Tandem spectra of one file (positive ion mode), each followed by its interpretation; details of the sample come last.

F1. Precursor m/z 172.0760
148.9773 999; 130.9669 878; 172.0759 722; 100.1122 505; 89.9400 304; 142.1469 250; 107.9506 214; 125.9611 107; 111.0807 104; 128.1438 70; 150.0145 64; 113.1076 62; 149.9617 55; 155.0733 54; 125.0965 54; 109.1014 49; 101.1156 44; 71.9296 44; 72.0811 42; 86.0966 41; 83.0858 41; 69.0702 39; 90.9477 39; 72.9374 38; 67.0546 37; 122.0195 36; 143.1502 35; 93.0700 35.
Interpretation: Tentative composition C11H10NO+. This ion alone may not settle the call. Some main peaks are unassigned, so the spectrum may be mixed. It comes off at 165 s.

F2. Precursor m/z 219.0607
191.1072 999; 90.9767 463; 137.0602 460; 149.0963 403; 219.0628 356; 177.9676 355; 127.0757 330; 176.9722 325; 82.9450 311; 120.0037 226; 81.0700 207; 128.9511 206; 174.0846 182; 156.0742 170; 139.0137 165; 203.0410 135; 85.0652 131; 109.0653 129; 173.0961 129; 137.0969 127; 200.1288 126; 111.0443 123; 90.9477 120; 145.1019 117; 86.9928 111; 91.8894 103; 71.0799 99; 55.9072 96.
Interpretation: Not annotated. It comes off at 158 s.

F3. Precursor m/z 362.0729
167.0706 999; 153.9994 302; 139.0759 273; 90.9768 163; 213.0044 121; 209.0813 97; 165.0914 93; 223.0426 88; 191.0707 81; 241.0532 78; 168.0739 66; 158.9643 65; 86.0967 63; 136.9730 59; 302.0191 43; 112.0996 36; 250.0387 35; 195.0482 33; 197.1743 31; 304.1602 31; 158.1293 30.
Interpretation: Low-mass fragments fit 139.0759 C8H11O2+, 86.0967 C5H12N+. Ranked ion formulas (unconfirmed): C15H18FKN3O2S+ (81% of fragment height); C14H20NO6S2+ (74% of fragment height). It comes off at 161 s.

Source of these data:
Source: Homo sapiens
Acquired on: Q Exactive
Study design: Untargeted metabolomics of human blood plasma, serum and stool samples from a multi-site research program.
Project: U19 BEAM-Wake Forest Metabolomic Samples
